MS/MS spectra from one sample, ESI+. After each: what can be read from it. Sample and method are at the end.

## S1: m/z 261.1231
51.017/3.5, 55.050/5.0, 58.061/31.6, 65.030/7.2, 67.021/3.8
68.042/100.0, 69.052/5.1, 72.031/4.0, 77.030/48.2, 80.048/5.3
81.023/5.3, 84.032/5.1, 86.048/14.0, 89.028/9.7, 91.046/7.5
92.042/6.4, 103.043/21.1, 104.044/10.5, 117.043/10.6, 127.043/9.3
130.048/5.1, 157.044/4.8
Composition C14H17N2O3+; not identified further. This scan alone may not settle the call. Much of the strong signal is not assigned to this ion. RT 1.0 min.

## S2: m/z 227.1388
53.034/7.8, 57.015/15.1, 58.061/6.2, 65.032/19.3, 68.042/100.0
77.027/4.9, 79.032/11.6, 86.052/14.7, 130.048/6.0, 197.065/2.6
Tentative composition C11H19N2O3+. This scan alone may not settle the call. Much of the strong signal is not assigned to this ion. RT 1.0 min.

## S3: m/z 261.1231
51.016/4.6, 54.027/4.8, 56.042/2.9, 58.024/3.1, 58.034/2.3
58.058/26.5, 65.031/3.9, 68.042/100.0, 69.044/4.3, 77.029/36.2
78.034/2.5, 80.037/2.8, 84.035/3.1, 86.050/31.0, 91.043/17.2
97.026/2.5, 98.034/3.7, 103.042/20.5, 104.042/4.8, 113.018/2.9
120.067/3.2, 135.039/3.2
Tentative composition C14H17N2O3+. This scan alone may not settle the call. Much of the strong signal is not assigned to this ion. RT 1.0 min.

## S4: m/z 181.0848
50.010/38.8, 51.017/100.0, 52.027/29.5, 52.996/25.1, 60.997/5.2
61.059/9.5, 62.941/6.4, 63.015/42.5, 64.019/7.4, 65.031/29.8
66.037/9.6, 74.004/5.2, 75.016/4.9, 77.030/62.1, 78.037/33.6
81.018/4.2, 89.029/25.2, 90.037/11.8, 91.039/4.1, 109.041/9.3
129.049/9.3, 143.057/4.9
Tentative composition C10H13O3+. Much of the strong signal is not assigned to this ion. RT 1.0 min.

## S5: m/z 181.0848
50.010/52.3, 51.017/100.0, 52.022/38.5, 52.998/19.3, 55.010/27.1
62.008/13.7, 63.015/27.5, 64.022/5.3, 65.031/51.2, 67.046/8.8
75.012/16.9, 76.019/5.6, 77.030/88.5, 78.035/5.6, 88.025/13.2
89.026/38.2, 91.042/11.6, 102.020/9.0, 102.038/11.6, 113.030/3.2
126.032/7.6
Tentative composition C10H13O3+. Much of the strong signal is not assigned to this ion. RT 1.1 min.

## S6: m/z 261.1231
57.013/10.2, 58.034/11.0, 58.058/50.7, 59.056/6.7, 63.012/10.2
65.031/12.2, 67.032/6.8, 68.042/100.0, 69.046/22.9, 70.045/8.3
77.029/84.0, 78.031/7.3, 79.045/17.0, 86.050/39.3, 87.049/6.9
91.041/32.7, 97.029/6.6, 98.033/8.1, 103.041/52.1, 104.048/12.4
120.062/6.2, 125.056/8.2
Tentative composition C14H17N2O3+. This scan alone may not settle the call. Much of the strong signal is not assigned to this ion. RT 1.1 min.

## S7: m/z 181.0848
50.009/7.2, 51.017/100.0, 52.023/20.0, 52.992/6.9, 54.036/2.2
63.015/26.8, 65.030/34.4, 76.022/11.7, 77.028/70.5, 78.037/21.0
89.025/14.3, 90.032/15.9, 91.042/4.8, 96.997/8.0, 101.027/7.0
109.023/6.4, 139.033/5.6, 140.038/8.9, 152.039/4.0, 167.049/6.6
Tentative composition C10H13O3+. Much of the strong signal is not assigned to this ion. RT 1.1 min.

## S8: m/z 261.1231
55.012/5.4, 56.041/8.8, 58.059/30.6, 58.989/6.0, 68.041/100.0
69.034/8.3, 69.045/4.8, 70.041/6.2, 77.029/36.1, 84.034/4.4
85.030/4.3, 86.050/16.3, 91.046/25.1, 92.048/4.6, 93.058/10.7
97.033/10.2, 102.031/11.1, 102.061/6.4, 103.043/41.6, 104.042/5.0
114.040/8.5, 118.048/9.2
Composition C14H17N2O3+; not identified further. This scan alone may not settle the call. Much of the strong signal is not assigned to this ion. RT 1.1 min.

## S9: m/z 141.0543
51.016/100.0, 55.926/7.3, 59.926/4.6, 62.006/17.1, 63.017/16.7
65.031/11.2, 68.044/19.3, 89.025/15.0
Tentative composition C7H9O3+. Much of the strong signal is not assigned to this ion. RT 1.1 min.

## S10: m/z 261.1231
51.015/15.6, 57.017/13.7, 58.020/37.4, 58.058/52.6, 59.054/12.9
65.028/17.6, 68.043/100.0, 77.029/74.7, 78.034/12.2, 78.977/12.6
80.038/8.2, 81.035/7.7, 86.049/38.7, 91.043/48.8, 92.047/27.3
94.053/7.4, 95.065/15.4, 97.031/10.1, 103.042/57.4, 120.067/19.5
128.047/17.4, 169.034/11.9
Tentative composition C14H17N2O3+. This scan alone may not settle the call. Much of the strong signal is not assigned to this ion. RT 1.1 min.

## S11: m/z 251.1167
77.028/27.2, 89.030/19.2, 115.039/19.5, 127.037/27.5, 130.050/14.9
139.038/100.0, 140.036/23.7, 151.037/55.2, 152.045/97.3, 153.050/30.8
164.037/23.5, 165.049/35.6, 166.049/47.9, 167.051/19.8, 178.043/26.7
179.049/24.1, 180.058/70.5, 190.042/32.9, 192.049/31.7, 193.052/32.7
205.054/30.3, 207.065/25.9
Low-mass fragments fit 130.050 C5H8NO3+. Formula: undetermined. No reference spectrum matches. RT 1.1 min.

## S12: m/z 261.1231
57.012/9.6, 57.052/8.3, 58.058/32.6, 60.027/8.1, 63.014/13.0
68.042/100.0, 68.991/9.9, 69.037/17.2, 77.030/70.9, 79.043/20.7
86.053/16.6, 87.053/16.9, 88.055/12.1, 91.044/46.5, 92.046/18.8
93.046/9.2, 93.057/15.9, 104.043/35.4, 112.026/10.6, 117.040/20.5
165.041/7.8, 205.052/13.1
Tentative composition C14H17N2O3+. This scan alone may not settle the call. Much of the strong signal is not assigned to this ion. RT 1.1 min.

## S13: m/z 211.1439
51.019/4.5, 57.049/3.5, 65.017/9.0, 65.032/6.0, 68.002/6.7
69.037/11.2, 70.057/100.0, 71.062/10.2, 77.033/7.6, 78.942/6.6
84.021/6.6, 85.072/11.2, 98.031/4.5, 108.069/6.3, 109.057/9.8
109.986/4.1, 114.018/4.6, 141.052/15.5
Tentative composition C11H19N2O2+. This scan alone may not settle the call. Much of the strong signal is not assigned to this ion. RT 1.1 min.

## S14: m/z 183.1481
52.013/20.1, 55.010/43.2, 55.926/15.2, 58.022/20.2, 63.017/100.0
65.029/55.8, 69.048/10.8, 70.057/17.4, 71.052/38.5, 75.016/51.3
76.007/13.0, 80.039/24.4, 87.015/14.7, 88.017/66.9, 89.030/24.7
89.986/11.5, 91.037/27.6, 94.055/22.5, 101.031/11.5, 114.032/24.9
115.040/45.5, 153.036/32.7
Tentative composition C10H19N2O+. This scan alone may not settle the call. Much of the strong signal is not assigned to this ion. RT 1.2 min.

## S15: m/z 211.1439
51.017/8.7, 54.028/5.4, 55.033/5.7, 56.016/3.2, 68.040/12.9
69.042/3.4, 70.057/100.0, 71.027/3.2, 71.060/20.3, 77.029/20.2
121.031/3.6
Tentative composition C11H19N2O2+. This scan alone may not settle the call. Much of the strong signal is not assigned to this ion. RT 1.2 min.

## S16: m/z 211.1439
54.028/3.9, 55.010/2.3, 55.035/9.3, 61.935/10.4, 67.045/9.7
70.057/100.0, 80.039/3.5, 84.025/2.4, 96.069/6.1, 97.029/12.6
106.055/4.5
Tentative composition C11H19N2O2+. This scan alone may not settle the call. Much of the strong signal is not assigned to this ion. RT 1.2 min.

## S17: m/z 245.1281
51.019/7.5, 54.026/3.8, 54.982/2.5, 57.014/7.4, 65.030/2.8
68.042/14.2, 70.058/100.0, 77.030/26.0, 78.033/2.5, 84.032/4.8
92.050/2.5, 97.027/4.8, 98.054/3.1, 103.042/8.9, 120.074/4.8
Tentative composition C14H17N2O2+. This scan alone may not settle the call. Much of the strong signal is not assigned to this ion. RT 1.2 min.

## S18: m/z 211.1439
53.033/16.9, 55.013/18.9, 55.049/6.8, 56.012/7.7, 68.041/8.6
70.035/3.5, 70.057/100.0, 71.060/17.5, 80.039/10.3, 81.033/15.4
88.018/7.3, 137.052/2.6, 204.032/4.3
Tentative composition C11H19N2O2+. This scan alone may not settle the call. Much of the strong signal is not assigned to this ion. RT 1.2 min.

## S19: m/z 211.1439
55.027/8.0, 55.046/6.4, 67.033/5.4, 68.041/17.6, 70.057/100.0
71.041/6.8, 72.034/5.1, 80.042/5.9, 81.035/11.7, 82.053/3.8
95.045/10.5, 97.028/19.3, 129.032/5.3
Tentative composition C11H19N2O2+. This scan alone may not settle the call. Much of the strong signal is not assigned to this ion. RT 1.2 min.

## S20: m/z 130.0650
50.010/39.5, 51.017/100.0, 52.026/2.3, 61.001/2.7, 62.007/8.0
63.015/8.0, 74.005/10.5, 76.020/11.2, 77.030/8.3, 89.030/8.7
Tentative composition C9H8N+. Much of the strong signal is not assigned to this ion. RT 1.2 min.

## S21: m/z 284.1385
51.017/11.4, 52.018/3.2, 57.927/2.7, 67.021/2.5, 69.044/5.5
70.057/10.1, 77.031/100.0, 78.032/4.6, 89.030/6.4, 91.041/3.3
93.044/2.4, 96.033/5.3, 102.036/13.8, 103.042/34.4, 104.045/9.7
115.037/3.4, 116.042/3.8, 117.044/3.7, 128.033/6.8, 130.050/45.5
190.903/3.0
Composition C16H18N3O2+; not identified further. This scan alone may not settle the call. Much of the strong signal is not assigned to this ion. RT 1.2 min.

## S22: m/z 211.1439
54.050/4.7, 55.042/5.4, 61.010/23.5, 67.977/4.4, 68.050/16.7 = C4H6N+
70.065/100.0 = C4H8N+, 77.037/5.7 = C6H5+, 80.047/10.9, 102.046/5.4, 115.053/8.9 = C9H7+
[M+H]+ of C11H18N2O2; a weak lead is Cyclo(proline-leucine), CC(C)CC1NC(=O)C2CCCN2C1=O or something close to it. RT 1.2 min.
Candidates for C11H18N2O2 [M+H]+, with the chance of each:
  Cyclo(proline-leucine), CC(C)CC1NC(=O)C2CCCN2C1=O: 0.61
  not listed: 0.39

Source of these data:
Source: Antarctic bacteria
MS platform: Agilent QTOF
Study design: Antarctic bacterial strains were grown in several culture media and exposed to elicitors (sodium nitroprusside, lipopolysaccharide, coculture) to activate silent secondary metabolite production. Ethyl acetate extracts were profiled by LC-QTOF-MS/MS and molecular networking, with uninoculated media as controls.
Medium: CGA
Dataset: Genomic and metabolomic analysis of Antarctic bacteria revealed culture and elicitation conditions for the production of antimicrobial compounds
